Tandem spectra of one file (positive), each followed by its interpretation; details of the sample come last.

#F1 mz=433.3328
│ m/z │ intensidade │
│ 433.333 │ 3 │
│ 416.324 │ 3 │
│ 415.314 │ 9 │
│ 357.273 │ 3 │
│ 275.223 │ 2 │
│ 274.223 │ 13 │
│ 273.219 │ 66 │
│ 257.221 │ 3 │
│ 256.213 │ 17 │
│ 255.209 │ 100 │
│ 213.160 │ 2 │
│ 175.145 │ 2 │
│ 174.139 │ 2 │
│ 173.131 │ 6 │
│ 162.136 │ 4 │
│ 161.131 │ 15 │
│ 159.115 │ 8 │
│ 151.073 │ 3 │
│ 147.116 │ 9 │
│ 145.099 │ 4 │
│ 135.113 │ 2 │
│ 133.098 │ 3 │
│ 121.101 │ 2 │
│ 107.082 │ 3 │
The ion is C27H45O4+. A better scan would help confirm this. Confidence 0.95. tR 8.4 min.
Peak formulas, by exact mass: 433.333: precursor; 273.219: C19H29O+; 255.209: C19H27+; 173.131: C13H17+; 161.131: C12H17+; 147.116: C11H15+
Chance of each structure for C27H44O4 [M+H]+: Gitogenin, CC1CCC2(OC1)OC1CC3C4CCC5CC(O)C(O)CC5(C)C4CCC3(C)C1C2C, p=0.22; Chlorogenin, CC1CCC2(OC1)OC1CC3C4CC(O)C5CC(O)CCC5(C)C4CCC3(C)C1C2C, p=0.14; 5beta-spirostan-1beta,3alpha-diol, CC1CCC2(OC1)OC1CC3C4CCC5CC(O)CC(O)C5(C)C4CCC3(C)C1C2C, p=0.05; Rockogenin, CC1CCC2(OC1)OC1CC3C4CCC5CC(O)CCC5(C)C4CC(O)C3(C)C1C2C, p=0.04; none of these, p=0.55

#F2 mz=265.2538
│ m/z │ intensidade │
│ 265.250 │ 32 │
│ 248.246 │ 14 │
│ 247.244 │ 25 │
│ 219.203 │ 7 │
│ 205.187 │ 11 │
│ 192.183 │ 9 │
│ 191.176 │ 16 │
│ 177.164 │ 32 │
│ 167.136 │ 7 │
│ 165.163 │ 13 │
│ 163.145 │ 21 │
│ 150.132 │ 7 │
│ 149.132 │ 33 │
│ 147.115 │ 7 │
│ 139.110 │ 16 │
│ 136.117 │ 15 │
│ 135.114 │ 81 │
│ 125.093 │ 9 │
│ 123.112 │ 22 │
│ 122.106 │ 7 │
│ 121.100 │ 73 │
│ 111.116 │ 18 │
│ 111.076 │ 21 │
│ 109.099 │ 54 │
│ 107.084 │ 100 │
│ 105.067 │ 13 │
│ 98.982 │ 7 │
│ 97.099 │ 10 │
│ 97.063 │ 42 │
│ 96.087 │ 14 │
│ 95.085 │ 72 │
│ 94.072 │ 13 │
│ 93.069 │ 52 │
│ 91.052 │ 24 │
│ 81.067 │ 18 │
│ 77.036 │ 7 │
The ion is C18H33O+. A better scan would help confirm this. Some main peaks are unassigned, so the spectrum may be mixed. tR 8.6 min.

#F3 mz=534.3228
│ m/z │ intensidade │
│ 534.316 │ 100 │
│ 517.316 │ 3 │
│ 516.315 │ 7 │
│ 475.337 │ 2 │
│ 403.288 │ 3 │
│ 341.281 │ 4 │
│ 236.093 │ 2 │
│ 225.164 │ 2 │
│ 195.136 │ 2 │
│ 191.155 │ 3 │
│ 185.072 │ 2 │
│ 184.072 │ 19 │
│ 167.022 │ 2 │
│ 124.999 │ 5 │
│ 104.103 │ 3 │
Probably PC 18:2, C26H48NO8P, as [M+H]+. Confidence 0.87. tR 8.2 min.
Peak formulas, by exact mass: 534.316: precursor; 341.281: C24H37O+; 225.164: C17H21+; 195.136: C12H19O2+; 184.072: C5H15NO4P+; 124.999: C2H6O4P+

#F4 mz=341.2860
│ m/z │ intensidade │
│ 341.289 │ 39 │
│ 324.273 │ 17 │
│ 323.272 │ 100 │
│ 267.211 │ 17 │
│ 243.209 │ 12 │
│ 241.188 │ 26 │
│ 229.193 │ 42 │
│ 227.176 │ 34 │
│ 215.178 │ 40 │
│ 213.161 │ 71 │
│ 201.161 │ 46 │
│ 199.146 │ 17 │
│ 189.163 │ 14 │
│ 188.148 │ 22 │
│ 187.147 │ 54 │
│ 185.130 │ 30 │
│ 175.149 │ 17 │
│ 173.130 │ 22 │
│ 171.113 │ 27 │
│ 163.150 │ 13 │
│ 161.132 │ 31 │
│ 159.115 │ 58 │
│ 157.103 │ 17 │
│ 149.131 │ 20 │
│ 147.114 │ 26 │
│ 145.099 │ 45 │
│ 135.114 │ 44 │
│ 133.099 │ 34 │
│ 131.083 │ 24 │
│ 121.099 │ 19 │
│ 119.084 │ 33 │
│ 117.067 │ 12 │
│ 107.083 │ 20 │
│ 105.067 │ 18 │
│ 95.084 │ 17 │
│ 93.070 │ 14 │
The ion is C24H37O+. A better scan would help confirm this. Some main peaks are unassigned, so the spectrum may be mixed. tR 8.1 min.

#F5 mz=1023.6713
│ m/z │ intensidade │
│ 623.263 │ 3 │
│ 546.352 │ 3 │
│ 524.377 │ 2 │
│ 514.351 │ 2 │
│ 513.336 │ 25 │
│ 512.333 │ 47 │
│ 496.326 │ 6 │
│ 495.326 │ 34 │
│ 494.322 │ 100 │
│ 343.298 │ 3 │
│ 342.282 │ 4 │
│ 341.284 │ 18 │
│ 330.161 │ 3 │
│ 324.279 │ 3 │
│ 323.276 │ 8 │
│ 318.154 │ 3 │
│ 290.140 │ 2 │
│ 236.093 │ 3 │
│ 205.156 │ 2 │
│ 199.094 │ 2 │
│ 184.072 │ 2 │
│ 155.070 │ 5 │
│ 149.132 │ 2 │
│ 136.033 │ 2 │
Tentative composition C62H91N2O10+. Class: Steroids and steroid derivatives. Confidence 0.90. tR 8.2 min.
Peak formulas, by exact mass: 512.333: C31H46NO5+; 494.322: C28H46O7+•; 341.284: C24H37O+; 155.070: C8H11O3+
Chance of each structure for C31H45NO5 [2M+H]+: CC(CCC(=O)Nc1ccc(O)c(C(=O)O)c1)C1CCC2C3CCC4CC(O)CCC4(C)C3CCC12C (in silico), p=0.19; none of these, p=0.81

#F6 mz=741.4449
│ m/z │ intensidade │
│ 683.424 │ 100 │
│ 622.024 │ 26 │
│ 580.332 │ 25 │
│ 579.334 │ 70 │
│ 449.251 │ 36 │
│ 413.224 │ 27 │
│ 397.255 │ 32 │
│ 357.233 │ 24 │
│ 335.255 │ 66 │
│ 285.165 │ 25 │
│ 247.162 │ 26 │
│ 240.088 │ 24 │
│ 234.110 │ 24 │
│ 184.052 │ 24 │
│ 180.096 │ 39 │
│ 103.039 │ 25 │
Tentative composition C37H66NaO13+. This ion alone may not settle the call. tR 8.4 min.

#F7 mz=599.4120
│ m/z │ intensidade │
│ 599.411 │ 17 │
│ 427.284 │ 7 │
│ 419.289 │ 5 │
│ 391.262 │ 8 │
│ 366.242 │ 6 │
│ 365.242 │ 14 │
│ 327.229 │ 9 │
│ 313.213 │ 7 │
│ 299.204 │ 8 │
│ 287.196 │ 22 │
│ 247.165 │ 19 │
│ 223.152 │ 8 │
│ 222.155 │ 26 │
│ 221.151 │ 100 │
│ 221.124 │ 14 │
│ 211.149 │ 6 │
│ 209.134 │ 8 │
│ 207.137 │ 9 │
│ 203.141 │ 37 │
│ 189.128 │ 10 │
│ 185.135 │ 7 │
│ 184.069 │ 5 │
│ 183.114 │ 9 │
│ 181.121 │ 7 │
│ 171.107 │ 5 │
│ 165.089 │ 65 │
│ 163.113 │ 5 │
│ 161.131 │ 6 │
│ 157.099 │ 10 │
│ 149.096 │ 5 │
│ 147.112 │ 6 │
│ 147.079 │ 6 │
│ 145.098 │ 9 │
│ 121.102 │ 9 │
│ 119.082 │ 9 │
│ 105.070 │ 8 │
By mass alone: 161.131 C12H17+, 147.112 C6H15N2O2+, 121.102 C9H13+, 105.070 C8H9+. Formula: undetermined. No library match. tR 8.2 min.

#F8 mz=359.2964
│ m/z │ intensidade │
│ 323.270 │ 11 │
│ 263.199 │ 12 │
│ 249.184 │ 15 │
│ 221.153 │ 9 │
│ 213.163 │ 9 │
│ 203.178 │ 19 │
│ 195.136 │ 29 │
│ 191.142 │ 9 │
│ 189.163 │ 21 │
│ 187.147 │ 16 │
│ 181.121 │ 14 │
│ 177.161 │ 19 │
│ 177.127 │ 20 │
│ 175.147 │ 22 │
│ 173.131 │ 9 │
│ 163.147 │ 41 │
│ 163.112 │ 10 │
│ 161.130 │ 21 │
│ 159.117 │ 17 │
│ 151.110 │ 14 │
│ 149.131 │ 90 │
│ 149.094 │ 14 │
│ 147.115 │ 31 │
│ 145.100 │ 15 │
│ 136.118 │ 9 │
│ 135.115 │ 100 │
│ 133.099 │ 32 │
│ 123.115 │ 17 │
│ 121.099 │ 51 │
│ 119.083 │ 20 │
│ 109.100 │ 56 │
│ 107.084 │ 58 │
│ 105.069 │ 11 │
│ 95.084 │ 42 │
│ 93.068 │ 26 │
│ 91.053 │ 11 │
The ion is C24H39O2+. This ion alone may not settle the call. Some main peaks are unassigned, so the spectrum may be mixed. tR 8.1 min.

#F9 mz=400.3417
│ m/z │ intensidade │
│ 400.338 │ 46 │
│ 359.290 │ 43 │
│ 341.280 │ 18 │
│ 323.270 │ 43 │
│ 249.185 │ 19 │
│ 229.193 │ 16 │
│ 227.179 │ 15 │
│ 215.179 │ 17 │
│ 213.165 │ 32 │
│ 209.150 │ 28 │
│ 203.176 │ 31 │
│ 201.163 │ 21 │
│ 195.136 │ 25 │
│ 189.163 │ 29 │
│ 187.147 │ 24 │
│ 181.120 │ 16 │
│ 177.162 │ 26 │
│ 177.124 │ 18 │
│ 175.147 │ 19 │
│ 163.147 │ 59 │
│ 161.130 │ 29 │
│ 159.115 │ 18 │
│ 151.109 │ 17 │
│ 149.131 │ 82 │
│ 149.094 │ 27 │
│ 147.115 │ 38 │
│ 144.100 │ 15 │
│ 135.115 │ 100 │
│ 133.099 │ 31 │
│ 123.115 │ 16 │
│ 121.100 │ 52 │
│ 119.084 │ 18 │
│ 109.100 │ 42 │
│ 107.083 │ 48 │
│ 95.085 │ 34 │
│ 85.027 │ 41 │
Tentative composition C23H46NO4+. A better scan would help confirm this. Some main peaks are unassigned, so the spectrum may be mixed. tR 8.1 min.

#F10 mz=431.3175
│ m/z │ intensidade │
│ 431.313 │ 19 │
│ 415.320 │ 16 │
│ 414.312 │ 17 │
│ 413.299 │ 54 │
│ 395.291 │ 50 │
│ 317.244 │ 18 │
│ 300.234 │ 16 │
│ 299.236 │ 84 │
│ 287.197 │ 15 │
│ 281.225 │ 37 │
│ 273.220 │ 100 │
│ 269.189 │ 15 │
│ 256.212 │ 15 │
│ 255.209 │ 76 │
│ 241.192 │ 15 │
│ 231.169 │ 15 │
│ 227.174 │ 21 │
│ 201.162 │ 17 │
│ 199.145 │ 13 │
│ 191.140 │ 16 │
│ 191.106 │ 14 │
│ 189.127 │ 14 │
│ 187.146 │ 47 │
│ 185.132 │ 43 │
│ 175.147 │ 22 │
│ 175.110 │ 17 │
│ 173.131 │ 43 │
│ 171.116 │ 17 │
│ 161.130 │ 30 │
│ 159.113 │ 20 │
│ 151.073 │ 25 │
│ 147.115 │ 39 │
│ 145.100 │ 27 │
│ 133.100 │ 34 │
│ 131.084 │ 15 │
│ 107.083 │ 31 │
Tentatively Hecogenin, CC1CCC2(OC1)OC1CC3C4CCC5CC(O)CCC5(C)C4CC(=O)C3(C)C1C2C or a related isomer (C27H42O4, [M+H]+). Class: Steroids and steroid derivatives. Confidence 0.64. tR 8.2 min.
Peak formulas, by exact mass: 431.313: precursor; 414.312: C27H42O3+•; 395.291: C27H39O2+ loss of 2 H2O; 299.236: C21H31O+; 281.225: C21H29+; 273.220: C19H29O+; 269.189: C19H25O+; 255.209: C19H27+; 201.162: C15H21+; 191.106: C12H15O2+; 189.127: C13H17O+; 187.146: C14H19+; 185.132: C14H17+; 175.147: C13H19+; 175.110: C12H15O+; 171.116: C13H15+; 147.115: C11H15+; 145.100: C11H13+
Chance of each structure for C27H42O4 [M+H]+: Hecogenin, CC1CCC2(OC1)OC1CC3C4CCC5CC(O)CCC5(C)C4CC(=O)C3(C)C1C2C, p=0.12; CC1CCC2(OC1)OC1CC3C4CCC5CCCCC5(C)C4CC(=O)C3(C)C1C2CO, p=0.11; CC1CCC2(OC1)OC1CC3C4CCC5CC(=O)CCC5(C)C4CCC3(C)C1C2(C)O (in silico), p=0.03; none of these, p=0.74

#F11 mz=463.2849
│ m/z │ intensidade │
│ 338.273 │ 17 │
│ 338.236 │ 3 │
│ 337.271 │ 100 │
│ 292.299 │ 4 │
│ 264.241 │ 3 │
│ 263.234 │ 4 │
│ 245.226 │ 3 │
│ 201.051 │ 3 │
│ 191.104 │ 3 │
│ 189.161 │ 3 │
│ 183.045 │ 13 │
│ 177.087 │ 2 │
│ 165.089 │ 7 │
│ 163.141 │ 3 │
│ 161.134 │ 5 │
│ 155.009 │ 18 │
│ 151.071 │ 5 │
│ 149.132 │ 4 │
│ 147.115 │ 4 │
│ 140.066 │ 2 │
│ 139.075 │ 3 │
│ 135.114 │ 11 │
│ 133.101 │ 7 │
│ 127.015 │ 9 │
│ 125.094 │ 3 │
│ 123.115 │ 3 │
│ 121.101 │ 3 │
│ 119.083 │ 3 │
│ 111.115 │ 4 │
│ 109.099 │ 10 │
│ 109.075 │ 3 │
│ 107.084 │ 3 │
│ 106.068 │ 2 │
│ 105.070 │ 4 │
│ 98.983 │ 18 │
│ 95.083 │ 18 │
Tentatively CCCCCC=CCC=CCCCCCCCC(=O)OCC(O)COP(=O)(O)OCC or a related isomer (C23H43O7P, [M+H]+). Class: Glycerophospholipids. Confidence 0.52. tR 7.9 min.
Peak formulas, by exact mass: 337.271: C21H37O3+; 165.089: C10H13O2+; 133.101: C10H13+; 127.015: C2H8O4P+; 105.070: C8H9+; 98.983: H4O4P+
Chance of each structure for C23H43O7P [M+H]+: CCCCCC=CCC=CCCCCCCCC(=O)OCC(O)COP(=O)(O)OCC, p=0.23; CCCCCC=CCC=CCCCCCCCC(=O)OC(CO)COP(=O)(O)OCC (in silico), p=0.05; none of these, p=0.72

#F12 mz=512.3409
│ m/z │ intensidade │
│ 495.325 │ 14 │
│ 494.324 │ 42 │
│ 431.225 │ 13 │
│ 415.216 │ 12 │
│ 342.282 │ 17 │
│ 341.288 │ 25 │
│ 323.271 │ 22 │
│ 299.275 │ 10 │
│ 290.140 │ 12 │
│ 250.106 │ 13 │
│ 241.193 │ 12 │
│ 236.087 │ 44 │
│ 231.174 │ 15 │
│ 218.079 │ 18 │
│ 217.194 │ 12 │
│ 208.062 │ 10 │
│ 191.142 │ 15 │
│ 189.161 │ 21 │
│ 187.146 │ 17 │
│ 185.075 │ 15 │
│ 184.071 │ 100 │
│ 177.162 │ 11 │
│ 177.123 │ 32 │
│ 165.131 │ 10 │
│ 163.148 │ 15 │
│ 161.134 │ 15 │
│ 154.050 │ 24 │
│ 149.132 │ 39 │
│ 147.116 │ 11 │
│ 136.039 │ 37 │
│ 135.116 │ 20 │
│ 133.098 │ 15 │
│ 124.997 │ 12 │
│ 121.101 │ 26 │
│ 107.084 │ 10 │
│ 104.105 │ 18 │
Neutral losses: H2O to 494.324. By mass alone: 163.148 C12H19+, 154.050 C7H8NO3+, 149.132 C11H17+, 147.116 C11H15+, 135.116 C10H15+, 121.101 C9H13+, 107.084 C8H11+. Formula: undetermined. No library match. tR 7.8 min.

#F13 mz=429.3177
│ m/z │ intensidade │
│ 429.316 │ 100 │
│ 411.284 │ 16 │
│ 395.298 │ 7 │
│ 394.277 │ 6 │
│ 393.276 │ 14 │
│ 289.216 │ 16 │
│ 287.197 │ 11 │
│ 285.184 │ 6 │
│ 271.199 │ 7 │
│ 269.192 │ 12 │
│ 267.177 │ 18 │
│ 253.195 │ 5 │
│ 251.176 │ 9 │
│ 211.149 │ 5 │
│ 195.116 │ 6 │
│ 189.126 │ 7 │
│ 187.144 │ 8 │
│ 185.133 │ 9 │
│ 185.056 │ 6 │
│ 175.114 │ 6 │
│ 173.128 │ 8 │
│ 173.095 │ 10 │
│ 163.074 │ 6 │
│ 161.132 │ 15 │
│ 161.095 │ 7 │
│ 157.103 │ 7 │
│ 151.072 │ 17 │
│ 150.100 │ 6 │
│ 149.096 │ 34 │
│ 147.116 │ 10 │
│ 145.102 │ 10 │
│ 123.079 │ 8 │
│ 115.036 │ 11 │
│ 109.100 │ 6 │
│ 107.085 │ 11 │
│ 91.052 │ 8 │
By mass alone: 161.132 C12H17+, 149.096 C10H13O+, 147.116 C11H15+, 109.100 C8H13+, 107.085 C8H11+. Formula: undetermined. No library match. tR 8.2 min.

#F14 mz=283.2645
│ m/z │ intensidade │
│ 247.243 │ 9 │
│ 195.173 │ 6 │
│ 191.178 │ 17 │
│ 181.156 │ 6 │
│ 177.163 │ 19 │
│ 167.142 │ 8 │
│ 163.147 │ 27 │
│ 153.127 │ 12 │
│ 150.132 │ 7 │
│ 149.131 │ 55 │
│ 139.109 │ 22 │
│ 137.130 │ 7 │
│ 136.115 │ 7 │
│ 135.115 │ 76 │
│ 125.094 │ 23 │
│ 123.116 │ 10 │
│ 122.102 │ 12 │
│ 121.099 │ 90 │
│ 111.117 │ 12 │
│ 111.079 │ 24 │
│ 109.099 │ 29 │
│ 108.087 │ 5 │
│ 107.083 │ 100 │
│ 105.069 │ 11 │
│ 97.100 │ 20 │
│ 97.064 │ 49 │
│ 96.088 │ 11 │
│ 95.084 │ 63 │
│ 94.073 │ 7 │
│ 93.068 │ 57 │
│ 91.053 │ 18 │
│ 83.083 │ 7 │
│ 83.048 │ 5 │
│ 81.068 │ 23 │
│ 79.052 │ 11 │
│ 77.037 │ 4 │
Tentative composition C18H35O2+. This ion alone may not settle the call. Some main peaks are unassigned, so the spectrum may be mixed. tR 8.6 min.

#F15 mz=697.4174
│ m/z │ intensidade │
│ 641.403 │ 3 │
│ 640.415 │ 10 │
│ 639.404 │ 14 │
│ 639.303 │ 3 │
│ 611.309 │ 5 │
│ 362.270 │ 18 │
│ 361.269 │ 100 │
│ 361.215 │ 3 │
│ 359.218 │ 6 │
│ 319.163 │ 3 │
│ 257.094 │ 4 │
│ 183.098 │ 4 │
Likely formula C35H62O12 ([M+Na]+, ion C35H62NaO12+). This ion alone may not settle the call. Confidence 0.81. tR 8.5 min.
Peak formulas, by exact mass: 361.269: C21H38NaO3+; 359.218: C20H32NaO4+; 183.098: C8H16NaO3+

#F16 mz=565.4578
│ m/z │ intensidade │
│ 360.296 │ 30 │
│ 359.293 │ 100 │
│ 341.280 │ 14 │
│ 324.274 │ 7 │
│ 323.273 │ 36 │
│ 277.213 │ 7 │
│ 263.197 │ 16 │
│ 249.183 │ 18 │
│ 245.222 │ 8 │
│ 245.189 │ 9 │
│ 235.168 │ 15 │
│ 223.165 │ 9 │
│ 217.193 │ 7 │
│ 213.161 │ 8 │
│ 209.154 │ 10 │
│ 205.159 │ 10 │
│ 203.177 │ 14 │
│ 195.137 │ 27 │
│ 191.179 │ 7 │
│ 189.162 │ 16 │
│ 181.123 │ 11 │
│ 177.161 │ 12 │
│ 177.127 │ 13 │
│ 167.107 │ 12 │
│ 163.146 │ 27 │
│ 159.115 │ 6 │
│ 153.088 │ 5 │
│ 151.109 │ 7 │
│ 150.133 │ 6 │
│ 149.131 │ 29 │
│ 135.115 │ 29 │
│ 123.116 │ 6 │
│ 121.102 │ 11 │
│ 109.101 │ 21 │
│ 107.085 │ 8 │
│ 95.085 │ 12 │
By mass alone: 149.131 C11H17+, 135.115 C10H15+, 123.116 C9H15+, 109.101 C8H13+, 107.085 C8H11+, 95.085 C7H11+. Formula: undetermined. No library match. tR 8.1 min.

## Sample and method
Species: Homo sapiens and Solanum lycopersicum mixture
Mass spectrometer: maXis
Material: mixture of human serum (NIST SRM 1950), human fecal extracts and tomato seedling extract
Extract: 70/30 methanol/water, SPE Oasis HLB
Serum percent: 40
Study: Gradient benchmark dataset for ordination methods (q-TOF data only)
